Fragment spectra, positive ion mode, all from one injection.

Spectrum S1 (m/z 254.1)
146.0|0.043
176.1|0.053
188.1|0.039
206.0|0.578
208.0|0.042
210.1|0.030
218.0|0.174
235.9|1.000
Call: Ion formula probably C12H16NO5+. The call may need more than this one scan. Eluted at 56.6 min. CE 35.

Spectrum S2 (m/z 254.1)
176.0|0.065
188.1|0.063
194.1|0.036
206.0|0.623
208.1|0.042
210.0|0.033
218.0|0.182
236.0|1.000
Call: Ion formula probably C12H16NO5+. The call may need more than this one scan. Eluted at 57.7 min. CE 35.

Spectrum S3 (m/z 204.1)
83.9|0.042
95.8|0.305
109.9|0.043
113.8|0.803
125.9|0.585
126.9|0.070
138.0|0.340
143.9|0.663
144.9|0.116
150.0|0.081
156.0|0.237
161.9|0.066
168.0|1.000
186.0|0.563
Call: Ion formula probably C8H14NO5+. The call may need more than this one scan. Eluted at 56.5 min. CE 35.

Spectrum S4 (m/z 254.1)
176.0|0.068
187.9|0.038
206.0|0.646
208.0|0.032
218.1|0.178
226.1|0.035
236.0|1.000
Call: Ion formula probably C12H16NO5+. The call may need more than this one scan. Eluted at 56.8 min. CE 35.

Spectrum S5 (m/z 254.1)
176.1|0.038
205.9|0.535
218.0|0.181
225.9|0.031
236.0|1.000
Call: Ion formula probably C12H16NO5+. The call may need more than this one scan. Eluted at 58.2 min. CE 35.

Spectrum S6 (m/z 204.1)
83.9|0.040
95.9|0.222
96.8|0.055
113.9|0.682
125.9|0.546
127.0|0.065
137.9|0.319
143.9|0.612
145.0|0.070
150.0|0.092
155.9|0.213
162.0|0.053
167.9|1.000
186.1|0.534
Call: Ion formula probably C8H14NO5+. The call may need more than this one scan. Eluted at 57.7 min. CE 35.

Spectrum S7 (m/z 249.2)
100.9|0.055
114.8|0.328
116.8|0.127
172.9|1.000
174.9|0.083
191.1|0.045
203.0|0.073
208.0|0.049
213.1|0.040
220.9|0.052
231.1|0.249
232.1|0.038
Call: Ion formula probably C13H29O4+. The call may need more than this one scan. Eluted at 57.1 min. CE 35.

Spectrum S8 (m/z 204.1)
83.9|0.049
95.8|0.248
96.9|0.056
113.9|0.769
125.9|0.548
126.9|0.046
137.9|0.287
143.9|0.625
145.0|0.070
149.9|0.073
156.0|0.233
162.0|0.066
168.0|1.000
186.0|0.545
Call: Ion formula probably C8H14NO5+. The call may need more than this one scan. Eluted at 56.2 min. CE 35.

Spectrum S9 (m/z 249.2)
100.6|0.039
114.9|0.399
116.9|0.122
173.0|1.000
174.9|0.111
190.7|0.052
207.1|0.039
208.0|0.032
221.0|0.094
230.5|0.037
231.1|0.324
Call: Ion formula probably C13H29O4+. The call may need more than this one scan. Eluted at 56.2 min. CE 35.

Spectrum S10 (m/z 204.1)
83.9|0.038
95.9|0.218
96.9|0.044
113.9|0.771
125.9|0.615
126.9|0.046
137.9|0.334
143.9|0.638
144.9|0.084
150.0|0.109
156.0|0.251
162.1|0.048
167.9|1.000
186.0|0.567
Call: Ion formula probably C8H14NO5+. The call may need more than this one scan. Eluted at 57.3 min. CE 35.

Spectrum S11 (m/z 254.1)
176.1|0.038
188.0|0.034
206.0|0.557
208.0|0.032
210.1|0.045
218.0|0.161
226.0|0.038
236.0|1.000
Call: Ion formula probably C12H16NO5+. The call may need more than this one scan. Eluted at 55.8 min. CE 35.

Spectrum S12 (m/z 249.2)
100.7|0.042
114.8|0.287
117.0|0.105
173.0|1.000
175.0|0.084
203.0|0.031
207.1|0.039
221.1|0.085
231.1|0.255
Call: Ion formula probably C13H29O4+. The call may need more than this one scan. Eluted at 56.3 min. CE 35.

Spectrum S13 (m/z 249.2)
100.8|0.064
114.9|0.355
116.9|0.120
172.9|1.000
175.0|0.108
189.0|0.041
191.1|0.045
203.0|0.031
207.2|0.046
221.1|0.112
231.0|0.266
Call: Ion formula probably C13H29O4+. The call may need more than this one scan. Eluted at 58.4 min. CE 35.

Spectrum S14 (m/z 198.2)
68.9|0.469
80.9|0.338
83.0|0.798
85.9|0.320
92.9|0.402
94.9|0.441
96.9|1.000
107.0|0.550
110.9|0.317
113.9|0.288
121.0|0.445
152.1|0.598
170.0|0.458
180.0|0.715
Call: Ion formula probably C12H24NO+. The call may need more than this one scan. Eluted at 58.4 min. CE 35.

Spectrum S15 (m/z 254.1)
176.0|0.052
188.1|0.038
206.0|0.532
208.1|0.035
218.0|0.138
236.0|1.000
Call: Ion formula probably C12H16NO5+. The call may need more than this one scan. Eluted at 56.2 min. CE 35.

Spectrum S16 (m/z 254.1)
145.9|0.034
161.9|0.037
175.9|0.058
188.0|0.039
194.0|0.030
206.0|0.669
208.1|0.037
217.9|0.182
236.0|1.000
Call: Ion formula probably C12H16NO5+. The call may need more than this one scan. Eluted at 58.3 min. CE 35.

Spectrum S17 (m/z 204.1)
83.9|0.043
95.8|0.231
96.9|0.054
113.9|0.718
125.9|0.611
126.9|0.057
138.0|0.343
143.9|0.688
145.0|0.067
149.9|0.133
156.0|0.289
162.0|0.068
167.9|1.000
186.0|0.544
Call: Ion formula probably C8H14NO5+. The call may need more than this one scan. Eluted at 57.2 min. CE 35.

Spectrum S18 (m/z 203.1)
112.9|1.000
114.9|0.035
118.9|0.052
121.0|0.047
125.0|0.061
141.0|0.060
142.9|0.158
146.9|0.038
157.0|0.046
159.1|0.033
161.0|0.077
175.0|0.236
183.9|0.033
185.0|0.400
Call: Ion formula probably C8H11O6+. The call may need more than this one scan. Eluted at 55.7 min. CE 35.

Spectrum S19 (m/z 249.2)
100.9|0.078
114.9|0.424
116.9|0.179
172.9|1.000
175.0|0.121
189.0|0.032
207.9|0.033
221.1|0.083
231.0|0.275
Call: Ion formula probably C13H29O4+. The call may need more than this one scan. Eluted at 57.1 min. CE 35.

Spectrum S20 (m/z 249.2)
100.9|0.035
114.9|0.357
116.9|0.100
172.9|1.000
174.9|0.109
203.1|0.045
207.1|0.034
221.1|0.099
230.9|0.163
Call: Ion formula probably C13H29O4+. The call may need more than this one scan. Eluted at 58.0 min. CE 35.

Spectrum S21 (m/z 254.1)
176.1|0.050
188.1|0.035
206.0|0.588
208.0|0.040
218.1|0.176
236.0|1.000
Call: Ion formula probably C12H16NO5+. The call may need more than this one scan. Eluted at 57.1 min. CE 35.

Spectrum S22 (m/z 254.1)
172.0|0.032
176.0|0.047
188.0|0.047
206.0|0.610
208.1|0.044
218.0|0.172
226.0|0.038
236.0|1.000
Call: Ion formula probably C12H16NO5+. The call may need more than this one scan. Eluted at 57.6 min. CE 35.

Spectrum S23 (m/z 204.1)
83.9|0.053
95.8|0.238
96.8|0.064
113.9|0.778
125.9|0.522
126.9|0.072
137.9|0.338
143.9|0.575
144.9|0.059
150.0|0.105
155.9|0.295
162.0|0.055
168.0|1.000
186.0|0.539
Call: Ion formula probably C8H14NO5+. The call may need more than this one scan. Eluted at 58.3 min. CE 35.

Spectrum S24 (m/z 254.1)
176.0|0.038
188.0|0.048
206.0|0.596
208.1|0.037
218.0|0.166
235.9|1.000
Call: Ion formula probably C12H16NO5+. The call may need more than this one scan. Eluted at 56.3 min. CE 35.

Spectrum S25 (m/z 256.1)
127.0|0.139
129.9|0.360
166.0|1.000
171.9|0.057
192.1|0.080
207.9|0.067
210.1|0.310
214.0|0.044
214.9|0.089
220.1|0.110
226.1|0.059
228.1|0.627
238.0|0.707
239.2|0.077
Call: Ion formula probably C12H18NO3S+. The call may need more than this one scan. Eluted at 56.8 min. CE 35.

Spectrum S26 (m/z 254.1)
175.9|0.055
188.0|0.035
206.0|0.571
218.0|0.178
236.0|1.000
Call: Ion formula probably C12H16NO5+. The call may need more than this one scan. Eluted at 57.2 min. CE 35.

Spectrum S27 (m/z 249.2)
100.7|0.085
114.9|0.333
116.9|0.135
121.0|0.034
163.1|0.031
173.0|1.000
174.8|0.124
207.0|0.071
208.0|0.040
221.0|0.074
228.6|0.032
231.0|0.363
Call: Ion formula probably C13H29O4+. The call may need more than this one scan. Eluted at 57.5 min. CE 35.

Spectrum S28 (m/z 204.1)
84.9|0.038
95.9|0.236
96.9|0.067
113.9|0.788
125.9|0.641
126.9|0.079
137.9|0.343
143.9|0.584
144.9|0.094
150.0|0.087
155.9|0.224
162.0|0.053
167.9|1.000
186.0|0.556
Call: Ion formula probably C8H14NO5+. The call may need more than this one scan. Eluted at 57.8 min. CE 35.

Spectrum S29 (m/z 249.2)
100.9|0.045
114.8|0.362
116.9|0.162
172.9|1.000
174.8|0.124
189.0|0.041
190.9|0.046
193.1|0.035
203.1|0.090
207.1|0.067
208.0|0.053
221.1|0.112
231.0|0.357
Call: Ion formula probably C13H29O4+. The call may need more than this one scan. Eluted at 57.6 min. CE 35.

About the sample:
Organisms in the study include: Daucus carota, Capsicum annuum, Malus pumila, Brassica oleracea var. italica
MS platform: LTQ-FT (Thermo Fisher Scientific)
Sample metadata: tissue: peeled bulb; organism: Allium cepa; isolate: KDRI2022_SE62_KP012
Study: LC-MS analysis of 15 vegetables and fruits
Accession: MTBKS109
